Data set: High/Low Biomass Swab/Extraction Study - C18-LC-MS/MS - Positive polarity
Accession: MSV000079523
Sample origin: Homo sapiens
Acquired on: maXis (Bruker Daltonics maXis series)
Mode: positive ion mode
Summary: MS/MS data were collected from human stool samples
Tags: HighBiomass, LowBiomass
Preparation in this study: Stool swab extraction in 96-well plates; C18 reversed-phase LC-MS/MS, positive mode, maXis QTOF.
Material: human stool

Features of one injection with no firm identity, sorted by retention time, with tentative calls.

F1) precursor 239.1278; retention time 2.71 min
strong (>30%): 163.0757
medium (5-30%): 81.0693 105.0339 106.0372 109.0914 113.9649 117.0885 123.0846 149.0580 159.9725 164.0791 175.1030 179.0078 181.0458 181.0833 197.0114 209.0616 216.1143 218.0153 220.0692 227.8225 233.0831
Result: Ion C13H19O4+, likely [M+H]+ of C13H18O4; structure open. Confidence 0.78.
Possible structures for C13H18O4 [M+H]+ (probability): 1-(2-hydroxypropoxy)propan-2-yl benzoate, CC(O)COCC(C)OC(=O)c1ccccc1 (0.06) | 1-(1-hydroxypropan-2-yloxy)propan-2-yl benzoate, CC(CO)OCC(C)OC(=O)c1ccccc1 (0.04) | not listed (0.90)
Assigned peaks: 163.0757 C10H11O2+ (loss of C3H8O2) | 105.0339 C7H5O+ | 81.0693 C6H9+

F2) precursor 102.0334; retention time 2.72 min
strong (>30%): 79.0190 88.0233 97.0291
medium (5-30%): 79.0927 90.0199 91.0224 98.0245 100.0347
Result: Not annotated.

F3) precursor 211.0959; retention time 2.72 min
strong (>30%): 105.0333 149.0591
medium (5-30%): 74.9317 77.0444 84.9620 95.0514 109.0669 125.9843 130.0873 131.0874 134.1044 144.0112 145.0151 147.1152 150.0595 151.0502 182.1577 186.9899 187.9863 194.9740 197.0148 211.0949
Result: Tentative composition C11H15O4+. A better scan would help confirm this. Some main peaks are unassigned, so the spectrum may be mixed.

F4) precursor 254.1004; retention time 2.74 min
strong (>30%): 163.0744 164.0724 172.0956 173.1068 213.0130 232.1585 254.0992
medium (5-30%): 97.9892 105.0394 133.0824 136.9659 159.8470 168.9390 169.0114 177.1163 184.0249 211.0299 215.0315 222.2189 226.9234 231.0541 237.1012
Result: Tentative composition C10H17NNaO5+. This ion alone may not settle the call. Some main peaks are unassigned, so the spectrum may be mixed.

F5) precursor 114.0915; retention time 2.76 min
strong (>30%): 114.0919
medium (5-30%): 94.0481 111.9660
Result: The ion is C6H12NO+. A better scan would help confirm this.

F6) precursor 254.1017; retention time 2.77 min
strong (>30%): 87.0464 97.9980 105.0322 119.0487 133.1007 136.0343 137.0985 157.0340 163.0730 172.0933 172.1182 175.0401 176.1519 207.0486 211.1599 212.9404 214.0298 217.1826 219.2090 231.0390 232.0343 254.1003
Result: Tentative composition C10H17NNaO5+. A better scan would help confirm this. Some main peaks are unassigned, so the spectrum may be mixed.

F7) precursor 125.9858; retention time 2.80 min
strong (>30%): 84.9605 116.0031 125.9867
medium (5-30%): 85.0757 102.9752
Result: Probably not a sample metabolite as such: calcium adduct ion, CaC3H4NO2+. A better scan would help confirm this. Confidence 0.77.

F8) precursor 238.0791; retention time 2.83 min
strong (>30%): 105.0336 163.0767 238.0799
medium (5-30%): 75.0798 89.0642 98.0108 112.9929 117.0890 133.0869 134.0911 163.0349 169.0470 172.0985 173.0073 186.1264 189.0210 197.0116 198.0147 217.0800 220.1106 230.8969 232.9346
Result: Ranked ion formulas (unconfirmed): C8H11F3N3O2+ (score 0.15, explains 51%). By mass alone: 75.0798 C4H11O+.

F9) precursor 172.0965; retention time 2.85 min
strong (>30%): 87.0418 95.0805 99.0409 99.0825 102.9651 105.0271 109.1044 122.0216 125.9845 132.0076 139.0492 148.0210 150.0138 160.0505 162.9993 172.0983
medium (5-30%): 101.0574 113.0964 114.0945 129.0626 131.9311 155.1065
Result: Tentative composition C8H14NO3+. A better scan would help confirm this. Some main peaks are unassigned, so the spectrum may be mixed.

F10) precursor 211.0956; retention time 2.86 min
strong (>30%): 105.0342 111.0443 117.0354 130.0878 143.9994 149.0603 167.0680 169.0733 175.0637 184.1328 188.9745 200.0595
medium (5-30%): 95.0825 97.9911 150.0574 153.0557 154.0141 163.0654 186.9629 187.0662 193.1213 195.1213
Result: Tentative composition C11H15O4+. A better scan would help confirm this. Some main peaks are unassigned, so the spectrum may be mixed.

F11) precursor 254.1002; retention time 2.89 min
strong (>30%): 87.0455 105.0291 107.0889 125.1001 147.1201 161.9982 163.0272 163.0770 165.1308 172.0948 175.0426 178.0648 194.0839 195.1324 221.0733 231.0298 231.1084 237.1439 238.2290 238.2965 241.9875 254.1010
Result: The ion is C10H17NNaO5+. A better scan would help confirm this. Some main peaks are unassigned, so the spectrum may be mixed.

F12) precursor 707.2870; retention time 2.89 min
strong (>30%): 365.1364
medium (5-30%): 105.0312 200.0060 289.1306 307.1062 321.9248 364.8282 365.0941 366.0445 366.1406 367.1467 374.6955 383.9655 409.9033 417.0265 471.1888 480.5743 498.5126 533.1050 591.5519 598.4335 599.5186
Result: Tentative composition C40H44NaO10+. This ion alone may not settle the call.

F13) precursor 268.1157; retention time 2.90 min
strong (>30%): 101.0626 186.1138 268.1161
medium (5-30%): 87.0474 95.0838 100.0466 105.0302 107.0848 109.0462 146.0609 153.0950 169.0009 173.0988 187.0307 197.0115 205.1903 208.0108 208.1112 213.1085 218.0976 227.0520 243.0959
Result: Tentative composition C11H19NNaO5+. This ion alone may not settle the call.

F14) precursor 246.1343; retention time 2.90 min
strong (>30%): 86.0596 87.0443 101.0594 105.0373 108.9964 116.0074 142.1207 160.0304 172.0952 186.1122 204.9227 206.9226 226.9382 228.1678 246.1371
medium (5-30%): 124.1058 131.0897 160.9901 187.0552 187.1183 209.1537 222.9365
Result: Tentative composition C11H20NO5+. Some main peaks are unassigned, so the spectrum may be mixed.

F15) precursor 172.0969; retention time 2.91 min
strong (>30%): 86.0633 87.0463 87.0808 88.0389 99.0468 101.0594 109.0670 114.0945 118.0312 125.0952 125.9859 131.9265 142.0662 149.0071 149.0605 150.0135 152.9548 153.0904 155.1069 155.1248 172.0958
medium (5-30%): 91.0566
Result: Tentative composition C8H14NO3+. Some main peaks are unassigned, so the spectrum may be mixed.
